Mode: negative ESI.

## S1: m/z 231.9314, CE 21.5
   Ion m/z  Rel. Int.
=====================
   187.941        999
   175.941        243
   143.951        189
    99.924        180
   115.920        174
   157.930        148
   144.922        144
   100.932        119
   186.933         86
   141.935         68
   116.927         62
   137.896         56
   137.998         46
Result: Reads as inorganic or metal-containing ion. Retention time: 30.6 min.

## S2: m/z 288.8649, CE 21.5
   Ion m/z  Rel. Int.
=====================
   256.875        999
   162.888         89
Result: Reads as inorganic or metal-containing ion. Retention time: 30.6 min.

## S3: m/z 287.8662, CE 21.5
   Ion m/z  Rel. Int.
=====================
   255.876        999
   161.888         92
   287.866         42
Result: Reads as inorganic or metal-containing ion. This scan alone may not settle the call. Retention time: 30.6 min.

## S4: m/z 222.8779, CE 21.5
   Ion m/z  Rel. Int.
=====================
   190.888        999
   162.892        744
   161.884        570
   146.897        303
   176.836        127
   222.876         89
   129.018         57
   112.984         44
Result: Reads as inorganic or metal-containing ion. Retention time: 30.6 min.

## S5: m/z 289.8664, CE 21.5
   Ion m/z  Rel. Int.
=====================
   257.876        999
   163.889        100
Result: Reads as inorganic or metal-containing ion. This scan alone may not settle the call. Retention time: 30.6 min.

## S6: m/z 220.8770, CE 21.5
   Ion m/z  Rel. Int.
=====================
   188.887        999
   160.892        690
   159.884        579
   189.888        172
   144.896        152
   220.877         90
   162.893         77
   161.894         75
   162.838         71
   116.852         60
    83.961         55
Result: Reads as inorganic or metal-containing ion. Retention time: 30.6 min.

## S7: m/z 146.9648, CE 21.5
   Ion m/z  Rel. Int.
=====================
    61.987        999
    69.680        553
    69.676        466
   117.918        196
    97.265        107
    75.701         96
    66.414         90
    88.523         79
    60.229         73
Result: Reads as inorganic or metal-containing ion. This scan alone may not settle the call. Retention time: 30.7 min.

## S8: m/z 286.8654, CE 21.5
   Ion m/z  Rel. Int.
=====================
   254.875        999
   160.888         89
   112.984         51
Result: Reads as inorganic or metal-containing ion. This scan alone may not settle the call. Retention time: 30.7 min.

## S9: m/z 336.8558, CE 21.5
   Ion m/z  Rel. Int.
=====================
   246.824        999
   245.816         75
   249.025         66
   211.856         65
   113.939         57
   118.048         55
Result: Reads as inorganic or metal-containing ion. Retention time: 30.7 min.

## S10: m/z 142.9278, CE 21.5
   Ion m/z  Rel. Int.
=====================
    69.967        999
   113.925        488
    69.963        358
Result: Reads as inorganic or metal-containing ion. Retention time: 30.7 min.

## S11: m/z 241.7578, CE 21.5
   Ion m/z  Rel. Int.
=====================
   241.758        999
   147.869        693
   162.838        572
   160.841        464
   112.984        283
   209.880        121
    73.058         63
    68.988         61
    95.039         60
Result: Reads as inorganic or metal-containing ion. The spectrum may be mixed. Retention time: 30.7 min.

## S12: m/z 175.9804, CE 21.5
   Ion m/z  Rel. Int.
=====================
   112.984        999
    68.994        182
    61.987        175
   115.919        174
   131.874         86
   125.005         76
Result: Reads as inorganic or metal-containing ion. Retention time: 30.7 min.

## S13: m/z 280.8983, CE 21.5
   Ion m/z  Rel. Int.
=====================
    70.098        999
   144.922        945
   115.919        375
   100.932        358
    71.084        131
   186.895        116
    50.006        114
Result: Reads as inorganic or metal-containing ion. Retention time: 30.7 min.

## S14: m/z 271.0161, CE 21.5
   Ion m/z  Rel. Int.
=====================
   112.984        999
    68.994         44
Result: Reads as inorganic or metal-containing ion. Retention time: 30.7 min.

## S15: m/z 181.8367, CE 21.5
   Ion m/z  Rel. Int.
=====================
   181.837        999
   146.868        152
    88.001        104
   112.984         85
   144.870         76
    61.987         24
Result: Reads as inorganic or metal-containing ion. Retention time: 30.7 min.

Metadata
Organism: Solanum lycopersicum
Instrument: Thermo Q Exactive Plus Orbitrap
Preparation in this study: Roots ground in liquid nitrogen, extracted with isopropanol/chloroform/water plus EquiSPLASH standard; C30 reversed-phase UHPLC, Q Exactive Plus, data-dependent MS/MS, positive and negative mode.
Method: C30 reversed phase, negative mode
Extract: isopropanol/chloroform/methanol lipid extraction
Strain: Moneymaker
Treatment: control (no waterlogging)
Material: roots
Project: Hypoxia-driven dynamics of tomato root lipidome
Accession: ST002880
